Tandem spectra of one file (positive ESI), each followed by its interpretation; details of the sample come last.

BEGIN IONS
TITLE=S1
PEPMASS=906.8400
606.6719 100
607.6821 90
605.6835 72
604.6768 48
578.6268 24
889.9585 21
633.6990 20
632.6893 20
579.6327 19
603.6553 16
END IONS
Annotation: Ion formula probably C57H110NO6+. The selected precursor is its M+2 isotope peak. Observed at 28.9 min.

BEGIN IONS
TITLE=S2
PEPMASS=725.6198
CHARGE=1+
357.2769 100 C22H38NaO2+
725.6208 93 precursor
369.3522 12 C27H45+
358.2796 5
161.1326 5 C12H17+
147.1169 5 C11H15+
END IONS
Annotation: Tentatively the lipid CE 22:3 (C49H82O2, [M+Na]+). Observed at 29.5 min.

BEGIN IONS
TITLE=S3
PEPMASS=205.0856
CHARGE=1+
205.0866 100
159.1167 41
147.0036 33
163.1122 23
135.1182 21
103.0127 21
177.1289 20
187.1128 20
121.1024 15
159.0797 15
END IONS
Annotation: Ion formula probably C12H13O3+. This scan alone may not settle the call. Observed at 31.3 min.

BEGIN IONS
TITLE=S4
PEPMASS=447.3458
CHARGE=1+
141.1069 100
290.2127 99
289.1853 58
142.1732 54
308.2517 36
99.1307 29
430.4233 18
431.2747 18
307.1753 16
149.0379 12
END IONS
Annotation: Ion formula probably C28H47O4+. Some main peaks are unassigned, so the spectrum may be mixed. Observed at 30.5 min.

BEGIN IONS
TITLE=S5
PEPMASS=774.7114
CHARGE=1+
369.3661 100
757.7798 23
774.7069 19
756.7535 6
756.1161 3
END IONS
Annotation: Ion formula probably C53H92NO2+. This scan alone may not settle the call. Some main peaks are unassigned, so the spectrum may be mixed. Observed at 30.5 min.

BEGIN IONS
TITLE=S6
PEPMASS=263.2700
132.1384 100 C7H18NO+
104.9921 25
245.2270 3
END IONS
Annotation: Ion formula probably C14H35N2O2+. Observed at 31.3 min.

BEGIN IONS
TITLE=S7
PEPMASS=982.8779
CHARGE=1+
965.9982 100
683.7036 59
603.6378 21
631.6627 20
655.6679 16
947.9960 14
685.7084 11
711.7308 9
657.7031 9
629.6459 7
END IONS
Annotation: Ion formula probably C63H116NO6+. This scan alone may not settle the call. Observed at 28.9 min.

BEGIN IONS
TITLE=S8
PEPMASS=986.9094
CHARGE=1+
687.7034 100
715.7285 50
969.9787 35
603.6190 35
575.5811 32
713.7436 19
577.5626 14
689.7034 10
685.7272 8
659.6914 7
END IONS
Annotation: Likely formula C63H116O6 ([M+NH4]+, ion C63H120NO6+). Observed at 30.2 min.

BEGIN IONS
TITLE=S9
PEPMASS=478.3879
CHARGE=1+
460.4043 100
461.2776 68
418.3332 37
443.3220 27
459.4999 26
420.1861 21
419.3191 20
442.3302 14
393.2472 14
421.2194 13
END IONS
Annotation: Ion formula probably C29H52NO4+. Some main peaks are unassigned, so the spectrum may be mixed. Observed at 30.6 min.

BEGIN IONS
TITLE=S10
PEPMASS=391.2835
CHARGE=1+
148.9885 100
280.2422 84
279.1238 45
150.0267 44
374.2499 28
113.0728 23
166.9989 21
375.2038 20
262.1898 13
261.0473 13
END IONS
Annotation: Ion formula probably C24H39O4+. Some main peaks are unassigned, so the spectrum may be mixed. Observed at 30.6 min.

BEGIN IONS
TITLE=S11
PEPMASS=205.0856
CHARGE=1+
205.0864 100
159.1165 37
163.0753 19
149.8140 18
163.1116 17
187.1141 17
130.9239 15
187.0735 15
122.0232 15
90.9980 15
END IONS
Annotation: Ion formula probably C12H13O3+. This scan alone may not settle the call. Observed at 30.5 min.

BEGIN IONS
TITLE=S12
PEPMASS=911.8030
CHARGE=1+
911.8060 100 precursor
627.5333 13 C39H72NaO4+
605.5519 11 C39H73O4+
633.5831 7 C41H77O4+
655.5652 7 C41H76NaO4+
607.5671 6 C39H75O4+
629.5496 6
628.5373 4
606.5554 3
599.5025 3 C37H68NaO4+
END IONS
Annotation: Likely formula C57H108O6 ([M+Na]+, ion C57H108NaO6+). Likely class: Glycerolipids. Observed at 29.5 min.

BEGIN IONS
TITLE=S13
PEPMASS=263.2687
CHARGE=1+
132.1384 100 C7H18NO+
104.9922 26
245.1531 4
245.2265 4
END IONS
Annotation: Ion formula probably C14H35N2O2+. Observed at 31.6 min.

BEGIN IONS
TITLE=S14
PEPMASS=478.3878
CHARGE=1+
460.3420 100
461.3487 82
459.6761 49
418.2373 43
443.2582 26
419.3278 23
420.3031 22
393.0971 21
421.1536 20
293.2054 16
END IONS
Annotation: Ion formula probably C29H52NO4+. Some main peaks are unassigned, so the spectrum may be mixed. Observed at 31.1 min.

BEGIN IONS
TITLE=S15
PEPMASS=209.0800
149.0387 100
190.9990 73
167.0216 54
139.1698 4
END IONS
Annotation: Ion formula probably C11H13O4+. This scan alone may not settle the call. Some main peaks are unassigned, so the spectrum may be mixed. Observed at 30.4 min.

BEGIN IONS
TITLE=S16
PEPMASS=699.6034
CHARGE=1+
331.2611 100 C20H36NaO2+
699.6053 79 precursor
369.3520 18 C27H45+
147.1170 7 C11H15+
161.1326 7 C12H17+
135.1171 4 C10H15+
175.1482 4
109.1011 3
332.2650 3
149.1326 3
END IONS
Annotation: Probably CE 20:2, C47H80O2, as [M+Na]+. Observed at 29.4 min.

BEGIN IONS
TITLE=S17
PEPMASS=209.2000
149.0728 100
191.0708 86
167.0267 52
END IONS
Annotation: Reads as siloxane background ion. This scan alone may not settle the call. Observed at 31.3 min.

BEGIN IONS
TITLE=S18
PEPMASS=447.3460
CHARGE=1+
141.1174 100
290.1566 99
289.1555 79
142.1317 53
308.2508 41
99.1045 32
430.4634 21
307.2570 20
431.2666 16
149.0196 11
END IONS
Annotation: Ion formula probably C28H47O4+. This scan alone may not settle the call. Some main peaks are unassigned, so the spectrum may be mixed. Observed at 29.8 min.

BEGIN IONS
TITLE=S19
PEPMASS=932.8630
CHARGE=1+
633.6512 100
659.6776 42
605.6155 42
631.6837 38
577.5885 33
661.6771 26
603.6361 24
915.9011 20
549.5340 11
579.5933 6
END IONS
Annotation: Ion formula probably C59H114NO6+. Observed at 29.5 min.

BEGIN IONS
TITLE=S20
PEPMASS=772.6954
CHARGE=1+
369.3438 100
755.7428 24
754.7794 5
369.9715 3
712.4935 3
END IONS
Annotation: Ion formula probably C53H90NO2+. This scan alone may not settle the call. Some main peaks are unassigned, so the spectrum may be mixed. Observed at 29.7 min.

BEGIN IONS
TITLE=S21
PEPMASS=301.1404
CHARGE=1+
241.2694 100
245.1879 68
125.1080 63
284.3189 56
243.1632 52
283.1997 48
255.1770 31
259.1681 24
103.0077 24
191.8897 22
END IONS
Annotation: Ion formula probably C16H22NaO4+. This scan alone may not settle the call. Some main peaks are unassigned, so the spectrum may be mixed. Observed at 30.7 min.

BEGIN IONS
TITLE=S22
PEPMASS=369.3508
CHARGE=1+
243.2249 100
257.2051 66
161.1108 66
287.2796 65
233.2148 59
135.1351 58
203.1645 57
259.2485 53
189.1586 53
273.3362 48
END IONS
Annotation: Ion formula probably C27H45+. This scan alone may not settle the call. Some main peaks are unassigned, so the spectrum may be mixed. Observed at 29.5 min.

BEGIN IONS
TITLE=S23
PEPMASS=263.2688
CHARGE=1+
132.1384 100 C7H18NO+
104.9922 20
245.2265 5
END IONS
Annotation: Ion formula probably C14H35N2O2+. Observed at 29.9 min.

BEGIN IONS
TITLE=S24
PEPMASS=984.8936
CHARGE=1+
685.6746 100 C46H87NO2+•
967.9495 50
603.5823 39
713.7253 26
575.5621 21
657.6410 11 C41H85O5+
687.6654 10 C46H87O3+
631.6152 9
659.6815 7
601.5769 7 C37H77O5+
END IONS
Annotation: The ion is C63H118NO6+. Likely class: Glycerolipids. This scan alone may not settle the call. Observed at 29.4 min.

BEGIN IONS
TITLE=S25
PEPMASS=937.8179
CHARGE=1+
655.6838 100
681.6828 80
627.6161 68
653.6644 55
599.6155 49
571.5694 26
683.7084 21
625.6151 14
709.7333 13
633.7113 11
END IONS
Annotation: The ion is C59H110NaO6+. This scan alone may not settle the call. Observed at 29.4 min.

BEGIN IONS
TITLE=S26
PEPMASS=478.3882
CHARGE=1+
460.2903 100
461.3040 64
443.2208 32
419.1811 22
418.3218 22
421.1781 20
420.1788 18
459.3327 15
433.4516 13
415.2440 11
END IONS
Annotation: Ion formula probably C29H52NO4+. This scan alone may not settle the call. Some main peaks are unassigned, so the spectrum may be mixed. Observed at 29.9 min.

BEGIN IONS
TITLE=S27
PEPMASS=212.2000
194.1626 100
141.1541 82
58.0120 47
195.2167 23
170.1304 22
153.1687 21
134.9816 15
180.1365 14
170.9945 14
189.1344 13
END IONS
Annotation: Ion formula probably C13H26NO+. This scan alone may not settle the call. Some main peaks are unassigned, so the spectrum may be mixed. Observed at 30.9 min.

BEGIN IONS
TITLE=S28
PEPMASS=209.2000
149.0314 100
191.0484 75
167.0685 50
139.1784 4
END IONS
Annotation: Reads as siloxane background ion. This scan alone may not settle the call. Observed at 30.6 min.

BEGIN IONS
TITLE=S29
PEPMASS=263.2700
132.1385 100 C7H18NO+
104.9922 28
245.2272 4
END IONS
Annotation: Ion formula probably C14H35N2O2+. Observed at 30.6 min.

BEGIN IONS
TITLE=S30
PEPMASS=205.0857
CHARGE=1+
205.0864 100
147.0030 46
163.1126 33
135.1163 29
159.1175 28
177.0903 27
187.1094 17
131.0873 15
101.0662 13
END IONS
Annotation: Ion formula probably C12H13O3+. This scan alone may not settle the call. Observed at 29.9 min.

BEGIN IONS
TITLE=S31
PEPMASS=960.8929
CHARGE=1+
661.7582 100 C47H97+
689.7780 81
943.9125 49
687.7863 44
577.6328 31
575.6420 26
549.5832 20
659.7649 18
603.6555 15
605.6703 14
END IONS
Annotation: Ion formula probably C61H118NO6+. Likely class: Glycerolipids. Observed at 30.3 min.

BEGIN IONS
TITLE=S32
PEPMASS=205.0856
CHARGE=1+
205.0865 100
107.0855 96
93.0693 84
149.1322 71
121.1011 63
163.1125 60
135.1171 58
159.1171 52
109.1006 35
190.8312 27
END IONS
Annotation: The ion is C12H13O3+. Observed at 29.4 min.

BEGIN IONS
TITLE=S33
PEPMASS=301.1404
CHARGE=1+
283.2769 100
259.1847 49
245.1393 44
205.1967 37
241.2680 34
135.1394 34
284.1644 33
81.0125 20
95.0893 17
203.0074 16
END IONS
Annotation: Ion formula probably C16H22NaO4+. This scan alone may not settle the call. Some main peaks are unassigned, so the spectrum may be mixed. Observed at 29.4 min.

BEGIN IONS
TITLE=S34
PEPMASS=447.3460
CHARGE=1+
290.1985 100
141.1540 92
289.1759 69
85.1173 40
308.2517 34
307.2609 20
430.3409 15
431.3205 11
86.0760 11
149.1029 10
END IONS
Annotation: The ion is C28H47O4+. This scan alone may not settle the call. Some main peaks are unassigned, so the spectrum may be mixed. Observed at 31.0 min.

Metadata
Organism: Homo sapiens
Mass spectrometer: LTQ Orbitrap Velos
Method: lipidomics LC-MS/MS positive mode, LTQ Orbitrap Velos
Extract: chloroform/methanol lipid phase (MPLEx)
Material: hepatocarcinoma cell line cells
Treatment: mock infection (no virus)
Time: 48 h
Dataset: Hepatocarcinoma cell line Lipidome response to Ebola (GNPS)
